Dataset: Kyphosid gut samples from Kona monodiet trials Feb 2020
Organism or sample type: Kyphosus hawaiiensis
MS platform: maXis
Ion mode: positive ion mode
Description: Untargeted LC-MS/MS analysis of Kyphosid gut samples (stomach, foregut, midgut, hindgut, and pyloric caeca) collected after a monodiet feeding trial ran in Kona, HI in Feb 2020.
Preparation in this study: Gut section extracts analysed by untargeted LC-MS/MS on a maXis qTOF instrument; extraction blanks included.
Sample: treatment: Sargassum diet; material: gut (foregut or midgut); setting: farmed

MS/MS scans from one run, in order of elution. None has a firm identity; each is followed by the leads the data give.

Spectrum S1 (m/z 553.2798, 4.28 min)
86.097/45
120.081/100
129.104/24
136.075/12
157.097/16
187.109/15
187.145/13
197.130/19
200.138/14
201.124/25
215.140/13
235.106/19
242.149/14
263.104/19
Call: By mass alone: 157.097 C7H13N2O2+, 120.081 C8H10N+. Possible markers: 120.081 (phenylalanine immonium). Formula: undetermined. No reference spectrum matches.

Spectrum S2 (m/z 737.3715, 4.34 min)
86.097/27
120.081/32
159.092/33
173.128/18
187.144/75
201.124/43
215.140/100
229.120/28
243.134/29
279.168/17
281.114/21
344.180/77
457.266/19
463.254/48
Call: By mass alone: 120.081 C8H10N+, 86.097 C5H12N+. Possible markers: 120.081 (phenylalanine immonium), 86.097 (leucine or isoleucine immonium). Formula: undetermined. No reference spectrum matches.

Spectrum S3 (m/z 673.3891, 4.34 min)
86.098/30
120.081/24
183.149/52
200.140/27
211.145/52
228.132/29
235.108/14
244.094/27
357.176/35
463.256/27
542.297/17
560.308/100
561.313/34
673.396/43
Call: By mass alone: 120.081 C8H10N+. Possible markers: 120.081 (phenylalanine immonium). Formula: undetermined. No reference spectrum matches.

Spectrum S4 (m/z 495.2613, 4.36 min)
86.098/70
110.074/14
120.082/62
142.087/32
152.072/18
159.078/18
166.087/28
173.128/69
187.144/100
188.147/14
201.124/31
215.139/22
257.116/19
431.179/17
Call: By mass alone: 166.087 C9H12NO2+, 142.087 C7H12NO2+, 120.082 C8H10N+. Possible markers: 120.082 (phenylalanine immonium). Formula: undetermined. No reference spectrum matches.

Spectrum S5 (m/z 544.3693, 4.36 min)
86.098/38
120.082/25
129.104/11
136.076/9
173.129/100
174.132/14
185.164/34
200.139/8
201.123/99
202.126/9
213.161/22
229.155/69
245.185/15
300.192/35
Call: By mass alone: 173.129 C8H17N2O2+, 136.076 C8H10NO+. Formula: undetermined. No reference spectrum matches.

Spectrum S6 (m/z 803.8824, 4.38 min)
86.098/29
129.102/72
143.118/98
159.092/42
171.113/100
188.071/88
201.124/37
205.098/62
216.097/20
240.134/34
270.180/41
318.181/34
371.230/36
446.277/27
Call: By mass alone: 171.113 C8H15N2O2+, 159.092 C10H11N2+, 143.118 C7H15N2O+, 129.102 C6H13N2O+. Possible markers: 159.092 (tryptophan immonium). Formula: undetermined. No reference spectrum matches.

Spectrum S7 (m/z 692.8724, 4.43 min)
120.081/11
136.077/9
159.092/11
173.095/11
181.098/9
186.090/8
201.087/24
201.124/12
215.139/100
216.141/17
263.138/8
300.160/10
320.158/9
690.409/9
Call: By mass alone: 159.092 C10H11N2+, 120.081 C8H10N+. Formula: undetermined. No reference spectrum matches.

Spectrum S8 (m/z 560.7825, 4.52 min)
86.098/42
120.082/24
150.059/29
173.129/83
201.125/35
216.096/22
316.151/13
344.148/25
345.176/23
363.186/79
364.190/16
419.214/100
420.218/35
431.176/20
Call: By mass alone: 173.129 C8H17N2O2+. Formula: undetermined. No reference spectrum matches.

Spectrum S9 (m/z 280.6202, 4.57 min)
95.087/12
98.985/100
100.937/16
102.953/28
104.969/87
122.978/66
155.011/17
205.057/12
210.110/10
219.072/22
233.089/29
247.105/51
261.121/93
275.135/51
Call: Formula: undetermined. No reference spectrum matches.

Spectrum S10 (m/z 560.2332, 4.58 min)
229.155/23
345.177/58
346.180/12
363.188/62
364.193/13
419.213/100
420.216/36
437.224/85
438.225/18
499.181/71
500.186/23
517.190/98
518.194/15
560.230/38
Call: Formula: undetermined. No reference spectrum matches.

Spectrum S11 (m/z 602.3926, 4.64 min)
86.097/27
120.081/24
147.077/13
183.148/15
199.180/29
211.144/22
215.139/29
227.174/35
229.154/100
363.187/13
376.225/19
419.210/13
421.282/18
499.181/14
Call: By mass alone: 147.077 C5H11N2O3+. Formula: undetermined. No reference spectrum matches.

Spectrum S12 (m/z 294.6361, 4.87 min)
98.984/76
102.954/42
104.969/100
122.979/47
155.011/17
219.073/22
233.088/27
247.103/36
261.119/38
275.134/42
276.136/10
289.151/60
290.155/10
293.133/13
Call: Formula: undetermined. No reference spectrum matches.

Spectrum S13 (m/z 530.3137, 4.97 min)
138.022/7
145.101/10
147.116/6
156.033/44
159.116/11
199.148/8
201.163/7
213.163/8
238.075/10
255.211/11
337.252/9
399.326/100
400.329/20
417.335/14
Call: Tentative composition C27H48NO7S+. A better scan would help confirm this.

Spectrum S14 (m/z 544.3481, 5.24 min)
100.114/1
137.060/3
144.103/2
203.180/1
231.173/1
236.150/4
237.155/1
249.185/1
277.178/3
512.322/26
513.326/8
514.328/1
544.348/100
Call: Losses from the precursor: CH4O to 512.322. By mass alone: 144.103 C7H14NO2+. Formula: undetermined. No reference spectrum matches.

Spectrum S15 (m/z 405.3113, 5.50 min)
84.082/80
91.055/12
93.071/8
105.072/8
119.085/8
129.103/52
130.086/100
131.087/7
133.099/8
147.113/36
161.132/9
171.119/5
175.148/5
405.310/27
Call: Tentatively the lipid FA 18:4 amide of lysine (C24H40N2O3, [M+H]+). Estimated probability 0.66.
Peak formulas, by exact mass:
405.310 C24H41N2O3+ precursor
175.148 C13H19+
147.113 C6H15N2O2+
130.086 C6H12NO2+
129.103 C6H13N2O+
119.085 C9H11+
93.071 C7H9+
91.055 C7H7+
